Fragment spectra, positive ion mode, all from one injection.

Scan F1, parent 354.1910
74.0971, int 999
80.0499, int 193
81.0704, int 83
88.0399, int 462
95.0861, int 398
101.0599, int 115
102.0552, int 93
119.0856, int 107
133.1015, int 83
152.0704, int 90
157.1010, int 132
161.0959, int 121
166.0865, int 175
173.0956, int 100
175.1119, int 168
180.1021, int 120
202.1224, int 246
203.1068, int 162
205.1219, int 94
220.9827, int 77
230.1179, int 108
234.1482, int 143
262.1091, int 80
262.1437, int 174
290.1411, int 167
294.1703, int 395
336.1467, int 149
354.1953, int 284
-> Ion C18H28NO6+, likely [M+H]+ of C18H27NO6; structure open. Likely class: Carboxylic acids and derivatives. Elutes at 3.9 min.
Peak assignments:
- m/z 354.1953 C18H28NO6+ precursor
- m/z 294.1703 C16H24NO4+
- m/z 262.1437 C15H20NO3+
- m/z 205.1219 C13H17O2+
- m/z 203.1068 C13H15O2+
- m/z 202.1224 C13H16NO+
- m/z 180.1021 C10H14NO2+
- m/z 175.1119 C12H15O+
- m/z 173.0956 C12H13O+
- m/z 166.0865 C9H12NO2+
- m/z 161.0959 C11H13O+
- m/z 157.1010 C12H13+
- m/z 152.0704 C8H10NO2+
- m/z 133.1015 C10H13+
- m/z 119.0856 C9H11+
- m/z 102.0552 C4H8NO2+
- m/z 101.0599 C5H9O2+
- m/z 95.0861 C7H11+
- m/z 88.0399 C3H6NO2+
- m/z 81.0704 C6H9+
- m/z 80.0499 C5H6N+
- m/z 74.0971 C4H12N+

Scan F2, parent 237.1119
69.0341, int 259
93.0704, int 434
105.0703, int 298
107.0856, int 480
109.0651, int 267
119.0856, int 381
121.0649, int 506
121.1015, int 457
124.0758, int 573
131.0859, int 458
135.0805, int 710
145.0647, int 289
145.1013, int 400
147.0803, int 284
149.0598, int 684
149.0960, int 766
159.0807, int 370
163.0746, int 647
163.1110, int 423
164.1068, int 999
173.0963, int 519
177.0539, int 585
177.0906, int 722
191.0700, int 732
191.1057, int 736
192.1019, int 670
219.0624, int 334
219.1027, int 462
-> Ion C13H17O4+, likely [M+H]+ of C13H16O4; structure open. Elutes at 3.2 min.
Peak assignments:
- m/z 219.1027 C13H15O3+
- m/z 191.0700 C11H11O3+
- m/z 177.0906 C11H13O2+
- m/z 173.0963 C12H13O+
- m/z 159.0807 C11H11O+
- m/z 149.0960 C10H13O+
- m/z 149.0598 C9H9O2+
- m/z 147.0803 C10H11O+
- m/z 145.1013 C11H13+
- m/z 145.0647 C10H9O+
- m/z 135.0805 C9H11O+
- m/z 131.0859 C10H11+
- m/z 121.1015 C9H13+
- m/z 121.0649 C8H9O+
- m/z 119.0856 C9H11+
- m/z 109.0651 C7H9O+
- m/z 107.0856 C8H11+
- m/z 105.0703 C8H9+
- m/z 93.0704 C7H9+
- m/z 69.0341 C4H5O+

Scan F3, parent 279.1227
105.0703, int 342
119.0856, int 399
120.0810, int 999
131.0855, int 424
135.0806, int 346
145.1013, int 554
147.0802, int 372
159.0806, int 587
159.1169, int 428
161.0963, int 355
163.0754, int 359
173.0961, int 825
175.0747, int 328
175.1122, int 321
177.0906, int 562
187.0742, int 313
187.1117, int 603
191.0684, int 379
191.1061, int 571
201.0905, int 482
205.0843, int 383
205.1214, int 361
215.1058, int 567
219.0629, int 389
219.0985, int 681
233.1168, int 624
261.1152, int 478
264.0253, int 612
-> Mass differences fit CH2O2 to 233.1168, C5H8O4 to 147.0802. By mass alone: 159.1169 C12H15+, 145.1013 C11H13+, 135.0806 C9H11O+, 131.0855 C10H11+, 120.0810 C8H10N+, 119.0856 C9H11+, 105.0703 C8H9+. Possible markers: 120.0810 (phenylalanine immonium). Elutes at 4.0 min.

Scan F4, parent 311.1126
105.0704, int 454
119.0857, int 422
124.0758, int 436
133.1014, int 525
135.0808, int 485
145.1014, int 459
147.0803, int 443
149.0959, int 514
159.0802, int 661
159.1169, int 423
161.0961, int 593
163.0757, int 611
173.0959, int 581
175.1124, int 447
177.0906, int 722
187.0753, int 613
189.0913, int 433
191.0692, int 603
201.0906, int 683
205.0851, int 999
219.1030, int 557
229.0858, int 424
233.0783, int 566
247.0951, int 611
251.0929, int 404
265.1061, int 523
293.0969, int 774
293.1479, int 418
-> Ion C15H19O7+, likely [M+H]+ of C15H18O7; structure open. Elutes at 3.2 min.
Peak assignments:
- m/z 251.0929 C13H15O5+
- m/z 229.0858 C14H13O3+
- m/z 219.1030 C13H15O3+
- m/z 201.0906 C13H13O2+
- m/z 189.0913 C12H13O2+
- m/z 187.0753 C12H11O2+
- m/z 177.0906 C11H13O2+
- m/z 175.1124 C12H15O+
- m/z 173.0959 C12H13O+
- m/z 163.0757 C10H11O2+
- m/z 161.0961 C11H13O+
- m/z 159.1169 C12H15+
- m/z 159.0802 C11H11O+
- m/z 149.0959 C10H13O+
- m/z 147.0803 C10H11O+
- m/z 145.1014 C11H13+
- m/z 135.0808 C9H11O+
- m/z 133.1014 C10H13+
- m/z 119.0857 C9H11+
- m/z 105.0704 C8H9+

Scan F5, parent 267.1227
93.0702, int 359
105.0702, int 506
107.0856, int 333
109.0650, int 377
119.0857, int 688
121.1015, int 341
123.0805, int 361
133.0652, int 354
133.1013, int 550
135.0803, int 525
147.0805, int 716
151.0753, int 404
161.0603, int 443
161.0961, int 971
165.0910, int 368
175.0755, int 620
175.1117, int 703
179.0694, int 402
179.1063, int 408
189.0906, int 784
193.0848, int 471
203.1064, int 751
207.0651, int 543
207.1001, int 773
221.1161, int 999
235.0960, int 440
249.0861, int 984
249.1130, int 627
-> Ion C14H19O5+, likely [M+H]+ of C14H18O5; structure open. Elutes at 4.1 min.
Possible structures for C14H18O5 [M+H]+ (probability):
- CC1C(=O)OC2C(=O)C3(CCC(=O)O3)C(C)CCC12: 18%
- none of these: 82%
Peak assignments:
- m/z 249.1130 C14H17O4+
- m/z 207.0651 C11H11O4+
- m/z 203.1064 C13H15O2+
- m/z 189.0906 C12H13O2+
- m/z 179.1063 C11H15O2+
- m/z 175.1117 C12H15O+
- m/z 175.0755 C11H11O2+
- m/z 165.0910 C10H13O2+
- m/z 161.0961 C11H13O+
- m/z 161.0603 C10H9O2+
- m/z 151.0753 C9H11O2+
- m/z 147.0805 C10H11O+
- m/z 135.0803 C9H11O+
- m/z 133.1013 C10H13+
- m/z 133.0652 C9H9O+
- m/z 123.0805 C8H11O+
- m/z 121.1015 C9H13+
- m/z 119.0857 C9H11+
- m/z 109.0650 C7H9O+
- m/z 107.0856 C8H11+
- m/z 105.0702 C8H9+
- m/z 93.0702 C7H9+

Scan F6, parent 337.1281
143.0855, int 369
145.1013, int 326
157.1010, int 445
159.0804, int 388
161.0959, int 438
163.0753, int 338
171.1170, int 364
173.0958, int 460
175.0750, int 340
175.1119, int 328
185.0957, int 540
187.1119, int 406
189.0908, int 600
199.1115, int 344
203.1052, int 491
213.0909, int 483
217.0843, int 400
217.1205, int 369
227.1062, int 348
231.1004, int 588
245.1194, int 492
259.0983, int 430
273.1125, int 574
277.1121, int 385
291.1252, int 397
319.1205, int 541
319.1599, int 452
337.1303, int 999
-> Ion C17H21O7+, likely [M+H]+ of C17H20O7; structure open. Elutes at 3.9 min.
Peak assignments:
- m/z 337.1303 C17H21O7+ precursor
- m/z 273.1125 C16H17O4+
- m/z 213.0909 C14H13O2+
- m/z 199.1115 C14H15O+
- m/z 189.0908 C12H13O2+
- m/z 187.1119 C13H15O+
- m/z 185.0957 C13H13O+
- m/z 175.1119 C12H15O+
- m/z 175.0750 C11H11O2+
- m/z 173.0958 C12H13O+
- m/z 171.1170 C13H15+
- m/z 163.0753 C10H11O2+
- m/z 161.0959 C11H13O+
- m/z 159.0804 C11H11O+
- m/z 157.1010 C12H13+
- m/z 145.1013 C11H13+
- m/z 143.0855 C11H11+

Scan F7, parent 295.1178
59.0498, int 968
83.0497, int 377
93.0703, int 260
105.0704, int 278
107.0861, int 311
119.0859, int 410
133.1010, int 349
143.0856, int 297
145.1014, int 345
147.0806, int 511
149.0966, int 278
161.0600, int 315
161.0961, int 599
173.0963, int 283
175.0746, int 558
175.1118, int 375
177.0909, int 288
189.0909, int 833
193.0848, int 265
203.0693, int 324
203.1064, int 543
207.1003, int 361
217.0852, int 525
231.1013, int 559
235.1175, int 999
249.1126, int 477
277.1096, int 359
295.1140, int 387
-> Ion C15H19O6+, likely [M+H]+ of C15H18O6; structure open. Elutes at 4.0 min.
Peak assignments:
- m/z 249.1126 C14H17O4+
- m/z 231.1013 C14H15O3+
- m/z 203.1064 C13H15O2+
- m/z 189.0909 C12H13O2+
- m/z 177.0909 C11H13O2+
- m/z 175.1118 C12H15O+
- m/z 173.0963 C12H13O+
- m/z 161.0961 C11H13O+
- m/z 161.0600 C10H9O2+
- m/z 149.0966 C10H13O+
- m/z 147.0806 C10H11O+
- m/z 145.1014 C11H13+
- m/z 143.0856 C11H11+
- m/z 133.1010 C10H13+
- m/z 119.0859 C9H11+
- m/z 107.0861 C8H11+
- m/z 105.0704 C8H9+
- m/z 93.0703 C7H9+
- m/z 83.0497 C5H7O+
- m/z 59.0498 C3H7O+

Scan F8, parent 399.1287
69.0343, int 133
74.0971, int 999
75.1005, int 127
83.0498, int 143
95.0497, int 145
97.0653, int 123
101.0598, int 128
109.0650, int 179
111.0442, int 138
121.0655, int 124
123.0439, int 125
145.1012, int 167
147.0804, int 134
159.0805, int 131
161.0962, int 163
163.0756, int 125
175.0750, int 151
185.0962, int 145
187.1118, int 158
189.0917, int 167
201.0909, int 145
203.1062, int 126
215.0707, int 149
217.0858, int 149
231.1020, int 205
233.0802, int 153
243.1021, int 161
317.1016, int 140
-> Ion C18H23O10+, likely [M+H]+ of C18H22O10; structure open. This scan alone may not settle the call. Elutes at 3.3 min.
Peak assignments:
- m/z 243.1021 C15H15O3+
- m/z 231.1020 C14H15O3+
- m/z 217.0858 C13H13O3+
- m/z 215.0707 C13H11O3+
- m/z 201.0909 C13H13O2+
- m/z 189.0917 C12H13O2+
- m/z 187.1118 C13H15O+
- m/z 185.0962 C13H13O+
- m/z 175.0750 C11H11O2+
- m/z 163.0756 C10H11O2+
- m/z 161.0962 C11H13O+
- m/z 159.0805 C11H11O+
- m/z 147.0804 C10H11O+
- m/z 145.1012 C11H13+
- m/z 123.0439 C7H7O2+
- m/z 121.0655 C8H9O+
- m/z 111.0442 C6H7O2+
- m/z 109.0650 C7H9O+
- m/z 101.0598 C5H9O2+
- m/z 97.0653 C6H9O+
- m/z 95.0497 C6H7O+
- m/z 83.0498 C5H7O+
- m/z 69.0343 C4H5O+

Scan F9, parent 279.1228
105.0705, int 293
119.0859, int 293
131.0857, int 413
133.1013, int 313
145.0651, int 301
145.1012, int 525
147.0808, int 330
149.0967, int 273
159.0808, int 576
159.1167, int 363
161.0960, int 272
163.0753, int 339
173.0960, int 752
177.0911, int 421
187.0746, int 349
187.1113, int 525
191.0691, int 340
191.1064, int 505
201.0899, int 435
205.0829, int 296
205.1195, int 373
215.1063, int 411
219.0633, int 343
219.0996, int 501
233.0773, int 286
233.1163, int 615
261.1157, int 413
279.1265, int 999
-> Mass differences fit CH2O2 + H2O to 215.1063, C5H8O4 to 147.0808. By mass alone: 159.1167 C12H15+, 149.0967 C10H13O+, 145.1012 C11H13+, 133.1013 C10H13+, 131.0857 C10H11+, 119.0859 C9H11+, 105.0705 C8H9+. Elutes at 3.8 min.

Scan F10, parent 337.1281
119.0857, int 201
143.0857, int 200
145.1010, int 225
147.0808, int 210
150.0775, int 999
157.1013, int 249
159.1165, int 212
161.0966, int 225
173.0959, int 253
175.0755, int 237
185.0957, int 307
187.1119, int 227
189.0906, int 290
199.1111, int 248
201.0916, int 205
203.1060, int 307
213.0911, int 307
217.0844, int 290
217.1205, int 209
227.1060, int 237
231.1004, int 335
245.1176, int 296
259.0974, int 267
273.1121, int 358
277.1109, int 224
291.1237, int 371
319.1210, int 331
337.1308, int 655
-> The ion is C17H21O7+. Elutes at 3.7 min.
Peak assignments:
- m/z 337.1308 C17H21O7+ precursor
- m/z 291.1237 C16H19O5+
- m/z 273.1121 C16H17O4+
- m/z 259.0974 C15H15O4+
- m/z 245.1176 C15H17O3+
- m/z 213.0911 C14H13O2+
- m/z 201.0916 C13H13O2+
- m/z 189.0906 C12H13O2+
- m/z 187.1119 C13H15O+
- m/z 185.0957 C13H13O+
- m/z 175.0755 C11H11O2+
- m/z 173.0959 C12H13O+
- m/z 161.0966 C11H13O+
- m/z 159.1165 C12H15+
- m/z 157.1013 C12H13+
- m/z 147.0808 C10H11O+
- m/z 145.1010 C11H13+
- m/z 143.0857 C11H11+
- m/z 119.0857 C9H11+

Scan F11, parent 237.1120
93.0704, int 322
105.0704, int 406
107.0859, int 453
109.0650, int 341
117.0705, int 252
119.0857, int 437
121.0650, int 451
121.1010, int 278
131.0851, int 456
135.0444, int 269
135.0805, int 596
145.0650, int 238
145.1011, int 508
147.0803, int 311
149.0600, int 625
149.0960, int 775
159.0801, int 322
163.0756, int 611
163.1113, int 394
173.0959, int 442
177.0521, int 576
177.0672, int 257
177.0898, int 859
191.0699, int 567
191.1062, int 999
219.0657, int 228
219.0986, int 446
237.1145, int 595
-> Ion C13H17O4+, likely [M+H]+ of C13H16O4; structure open. Elutes at 3.5 min.
Possible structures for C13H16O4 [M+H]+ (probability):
- CC1(C)CCC(=O)C2=C1C(=O)C(CC(=O)O)C2: 5%
- CC12CCC(=O)C(CCC(=O)O)=C1CCC2=O: 5%
- Furanone B, CCCC1=C(C=CC(=O)O)C(=O)C(=C(C)C)O1: 4%
- CC1(C)CC(=O)C2=C(C1)OC1(C)OC(=O)CC21: 4%
- CC12OC3OC4OC(C)(O1)C1C2C3C2(CC2)C41: 3%
- none of these: 79%
Peak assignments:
- m/z 237.1145 C13H17O4+ precursor
- m/z 191.1062 C12H15O2+
- m/z 191.0699 C11H11O3+
- m/z 173.0959 C12H13O+
- m/z 163.1113 C11H15O+
- m/z 163.0756 C10H11O2+
- m/z 159.0801 C11H11O+
- m/z 149.0960 C10H13O+
- m/z 149.0600 C9H9O2+
- m/z 147.0803 C10H11O+
- m/z 145.1011 C11H13+
- m/z 145.0650 C10H9O+
- m/z 135.0805 C9H11O+
- m/z 135.0444 C8H7O2+
- m/z 131.0851 C10H11+
- m/z 121.1010 C9H13+
- m/z 121.0650 C8H9O+
- m/z 119.0857 C9H11+
- m/z 117.0705 C9H9+
- m/z 109.0650 C7H9O+
- m/z 107.0859 C8H11+
- m/z 105.0704 C8H9+
- m/z 93.0704 C7H9+

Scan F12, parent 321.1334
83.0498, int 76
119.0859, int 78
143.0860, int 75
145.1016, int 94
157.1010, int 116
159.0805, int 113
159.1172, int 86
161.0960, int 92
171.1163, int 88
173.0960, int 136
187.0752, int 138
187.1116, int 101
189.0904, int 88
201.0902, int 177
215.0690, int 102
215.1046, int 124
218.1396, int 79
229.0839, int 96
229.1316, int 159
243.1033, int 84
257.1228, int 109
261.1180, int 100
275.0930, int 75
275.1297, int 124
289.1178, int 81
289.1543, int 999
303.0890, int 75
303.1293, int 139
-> Ion C17H21O6+, likely [M+H]+ of C17H20O6; structure open. Elutes at 3.4 min.

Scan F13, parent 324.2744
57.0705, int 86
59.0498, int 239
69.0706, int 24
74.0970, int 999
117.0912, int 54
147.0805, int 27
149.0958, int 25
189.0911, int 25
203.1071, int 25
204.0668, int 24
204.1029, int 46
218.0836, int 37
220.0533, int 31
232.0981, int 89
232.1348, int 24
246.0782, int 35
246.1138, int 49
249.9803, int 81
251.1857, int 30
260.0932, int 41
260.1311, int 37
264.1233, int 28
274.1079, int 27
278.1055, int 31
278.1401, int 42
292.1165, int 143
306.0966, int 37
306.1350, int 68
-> Best ion formula, uncertain: C16H38NO5+. Elutes at 3.8 min.
Peak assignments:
- m/z 117.0912 C6H13O2+
- m/z 59.0498 C3H7O+
- m/z 57.0705 C4H9+

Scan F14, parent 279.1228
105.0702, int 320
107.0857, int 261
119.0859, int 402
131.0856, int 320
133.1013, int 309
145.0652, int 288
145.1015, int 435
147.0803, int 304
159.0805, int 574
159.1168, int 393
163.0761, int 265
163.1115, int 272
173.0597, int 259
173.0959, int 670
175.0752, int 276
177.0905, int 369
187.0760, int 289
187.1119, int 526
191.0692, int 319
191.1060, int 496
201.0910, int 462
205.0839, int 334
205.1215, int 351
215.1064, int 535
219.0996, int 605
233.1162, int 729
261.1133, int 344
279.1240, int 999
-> The ion is C15H19O5+. Elutes at 4.0 min.
Peak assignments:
- m/z 279.1240 C15H19O5+ precursor
- m/z 261.1133 C15H17O4+
- m/z 215.1064 C14H15O2+
- m/z 201.0910 C13H13O2+
- m/z 187.1119 C13H15O+
- m/z 187.0760 C12H11O2+
- m/z 177.0905 C11H13O2+
- m/z 175.0752 C11H11O2+
- m/z 173.0959 C12H13O+
- m/z 173.0597 C11H9O2+
- m/z 163.1115 C11H15O+
- m/z 163.0761 C10H11O2+
- m/z 159.1168 C12H15+
- m/z 159.0805 C11H11O+
- m/z 147.0803 C10H11O+
- m/z 145.1015 C11H13+
- m/z 145.0652 C10H9O+
- m/z 133.1013 C10H13+
- m/z 131.0856 C10H11+
- m/z 119.0859 C9H11+
- m/z 107.0857 C8H11+
- m/z 105.0702 C8H9+

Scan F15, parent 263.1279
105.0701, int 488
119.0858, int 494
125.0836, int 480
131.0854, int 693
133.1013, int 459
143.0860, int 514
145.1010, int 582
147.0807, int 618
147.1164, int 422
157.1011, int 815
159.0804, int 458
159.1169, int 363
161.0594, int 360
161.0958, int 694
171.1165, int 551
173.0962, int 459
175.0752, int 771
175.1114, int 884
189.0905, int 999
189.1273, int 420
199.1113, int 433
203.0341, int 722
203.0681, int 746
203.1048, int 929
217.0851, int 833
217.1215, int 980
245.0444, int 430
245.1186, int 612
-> Mass differences fit H2O to 245.1186, CH2O2 + H2O to 199.1113, C2H2O3 to 189.1273, C5H8O4 to 131.0854. By mass alone: 159.1169 C12H15+, 159.0804 C11H11O+, 157.1011 C12H13+, 143.0860 C11H11+, 133.1013 C10H13+, 131.0854 C10H11+, 119.0858 C9H11+, 105.0701 C8H9+. Elutes at 4.0 min.

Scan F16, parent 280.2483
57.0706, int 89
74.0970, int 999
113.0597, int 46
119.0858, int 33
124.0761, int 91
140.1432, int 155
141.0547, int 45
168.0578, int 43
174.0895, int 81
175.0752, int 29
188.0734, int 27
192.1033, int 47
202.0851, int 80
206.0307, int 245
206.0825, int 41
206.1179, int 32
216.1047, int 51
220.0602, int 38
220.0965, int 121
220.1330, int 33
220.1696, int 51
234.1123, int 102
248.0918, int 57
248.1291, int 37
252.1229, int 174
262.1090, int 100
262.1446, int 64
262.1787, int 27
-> By mass alone: 74.0970 C4H12N+. Elutes at 3.6 min.

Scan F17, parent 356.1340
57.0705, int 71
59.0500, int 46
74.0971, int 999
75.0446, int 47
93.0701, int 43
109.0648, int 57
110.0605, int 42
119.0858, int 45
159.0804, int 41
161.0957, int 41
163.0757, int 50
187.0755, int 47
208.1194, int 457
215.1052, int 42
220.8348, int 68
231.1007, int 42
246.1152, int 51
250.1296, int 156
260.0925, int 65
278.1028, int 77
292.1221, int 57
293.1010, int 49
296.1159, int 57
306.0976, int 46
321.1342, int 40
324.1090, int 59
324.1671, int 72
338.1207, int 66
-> Best ion formula, uncertain: C16H22NO8+. Elutes at 3.4 min.
Peak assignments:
- m/z 324.1090 C15H18NO7+
- m/z 306.0976 C15H16NO6+
- m/z 278.1028 C14H16NO5+
- m/z 260.0925 C14H14NO4+
- m/z 208.1194 C8H18NO5+
- m/z 187.0755 C12H11O2+
- m/z 163.0757 C10H11O2+
- m/z 161.0957 C11H13O+
- m/z 159.0804 C11H11O+
- m/z 119.0858 C9H11+
- m/z 110.0605 C6H8NO+
- m/z 109.0648 C7H9O+
- m/z 93.0701 C7H9+
- m/z 75.0446 C3H7O2+
- m/z 74.0971 C4H12N+
- m/z 59.0500 C3H7O+
- m/z 57.0705 C4H9+

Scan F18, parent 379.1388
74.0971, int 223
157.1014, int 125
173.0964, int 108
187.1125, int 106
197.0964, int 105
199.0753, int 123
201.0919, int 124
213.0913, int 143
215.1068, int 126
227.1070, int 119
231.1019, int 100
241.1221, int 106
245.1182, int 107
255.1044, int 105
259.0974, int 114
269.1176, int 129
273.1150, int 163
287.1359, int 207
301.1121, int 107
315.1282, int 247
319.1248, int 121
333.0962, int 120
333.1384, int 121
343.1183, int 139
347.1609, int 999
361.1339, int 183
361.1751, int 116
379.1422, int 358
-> Ion C19H23O8+, likely [M+H]+ of C19H22O8; structure open. Elutes at 3.2 min.

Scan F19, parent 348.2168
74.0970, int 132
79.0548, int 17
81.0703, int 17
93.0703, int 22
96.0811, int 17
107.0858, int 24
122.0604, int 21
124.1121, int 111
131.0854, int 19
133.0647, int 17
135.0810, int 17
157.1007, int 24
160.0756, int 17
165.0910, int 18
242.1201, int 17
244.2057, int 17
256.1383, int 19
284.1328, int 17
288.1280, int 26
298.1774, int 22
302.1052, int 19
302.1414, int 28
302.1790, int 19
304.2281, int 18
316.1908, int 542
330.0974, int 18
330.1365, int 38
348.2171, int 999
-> Ion C20H30NO4+, likely [M+H]+ of C20H29NO4; structure open. Elutes at 3.8 min.
Peak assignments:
- m/z 348.2171 C20H30NO4+ precursor
- m/z 316.1908 C19H26NO3+
- m/z 157.1007 C12H13+
- m/z 124.1121 C8H14N+
- m/z 107.0858 C8H11+
- m/z 93.0703 C7H9+
- m/z 74.0970 C4H12N+

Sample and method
Source given for the study: environmental samples
Instrument: Q Exactive HF
Preparation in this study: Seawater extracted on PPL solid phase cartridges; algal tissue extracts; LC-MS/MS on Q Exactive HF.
Material: seawater dissolved organic matter
Extract: PPL solid phase extraction
Water position: Mid_water
Setting: kelp forest site 1
Data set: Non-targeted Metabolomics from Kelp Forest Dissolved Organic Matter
